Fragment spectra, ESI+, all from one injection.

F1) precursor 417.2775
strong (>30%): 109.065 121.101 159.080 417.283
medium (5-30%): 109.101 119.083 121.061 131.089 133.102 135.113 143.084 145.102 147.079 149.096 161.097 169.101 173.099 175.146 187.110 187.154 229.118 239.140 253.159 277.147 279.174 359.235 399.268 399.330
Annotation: Precursor loses H2O to 399.268. Fragments with one fitting formula: 169.101 C13H13+, 149.096 C10H13O+, 143.084 C11H11+, 109.101 C8H13+. RT 7.6 min.

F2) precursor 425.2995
strong (>30%): 130.050 [C5H8NO3+] 408.275 [C23H38NO5+ (loss of NH3)]
medium (5-30%): 95.083 102.055 [C4H8NO2+] 107.088 109.099 112.038 [C5H6NO2+] 121.100 133.104 135.116 147.119 149.133 161.133 163.147 [C12H19+] 173.127 175.147 189.164 191.180 201.164 [C15H21+] 205.191 207.170 [C9H23N2O3+] 217.193 221.192 257.224 [C19H29+ (loss of C4H12N2O5)] 261.221 [C18H29O+ (loss of C5H12N2O4)] 407.363 408.332 409.272
Annotation: Ion formula probably C23H41N2O5+. Confidence 0.84. RT 7.7 min.

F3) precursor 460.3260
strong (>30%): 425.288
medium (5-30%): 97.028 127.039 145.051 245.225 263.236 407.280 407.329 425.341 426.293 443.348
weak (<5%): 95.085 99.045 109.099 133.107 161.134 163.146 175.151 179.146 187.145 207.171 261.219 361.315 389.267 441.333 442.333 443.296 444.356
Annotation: Precursor loses H2O + NH3 to 425.288. Fragments with one fitting formula: 97.028 C5H5O2+. RT 7.5 min.

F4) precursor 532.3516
strong (>30%): 435.367 [C24H51O6+ (loss of H3NO3S)] 452.393
medium (5-30%): 89.060 [C4H9O2+] 133.087 239.147 [C10H23O6+] 436.368 453.395
weak (<5%): 177.113 221.139 261.220 329.306
Annotation: [M+NH4]+ of C24H50O9S; a weak lead is CCCCCCCCCCCCCCOCCOCCOCCOCCOCCOS(=O)(=O)O or something close to it. Confidence 0.53. RT 7.6 min.
Ranked candidates for C24H50O9S [M+NH4]+: CCCCCCCCCCCCCCOCCOCCOCCOCCOCCOS(=O)(=O)O: 53% | something else: 47%

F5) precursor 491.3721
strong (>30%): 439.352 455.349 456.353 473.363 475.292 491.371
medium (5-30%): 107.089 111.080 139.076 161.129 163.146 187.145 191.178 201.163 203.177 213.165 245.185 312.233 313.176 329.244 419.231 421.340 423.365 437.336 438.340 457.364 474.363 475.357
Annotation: Composition C30H51O5+; not identified further. RT 7.7 min.

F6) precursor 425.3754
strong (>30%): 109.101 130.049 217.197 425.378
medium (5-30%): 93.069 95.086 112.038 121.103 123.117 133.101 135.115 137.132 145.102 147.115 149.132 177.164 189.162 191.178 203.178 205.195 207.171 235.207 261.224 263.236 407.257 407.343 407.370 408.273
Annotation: Ion formula probably C30H49O+. RT 7.4 min.

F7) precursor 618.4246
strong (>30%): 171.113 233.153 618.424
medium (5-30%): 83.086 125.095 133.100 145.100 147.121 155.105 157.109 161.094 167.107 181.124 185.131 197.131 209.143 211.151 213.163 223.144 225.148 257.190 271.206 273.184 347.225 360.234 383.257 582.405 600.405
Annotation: Precursor loses 2 H2O to 582.405. Fragments with one fitting formula: 83.086 C6H11+. RT 7.6 min.

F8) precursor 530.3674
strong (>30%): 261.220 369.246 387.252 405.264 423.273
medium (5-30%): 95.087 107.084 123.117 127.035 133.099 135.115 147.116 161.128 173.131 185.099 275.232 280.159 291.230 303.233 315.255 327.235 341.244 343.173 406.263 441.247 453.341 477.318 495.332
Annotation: Unassigned. RT 7.5 min.

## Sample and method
Source given for the study: eudicotyledons
Acquired on: Maxis II q-TOF
Preparation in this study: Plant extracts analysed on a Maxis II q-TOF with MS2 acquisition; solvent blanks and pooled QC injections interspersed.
Title: Various plant parts
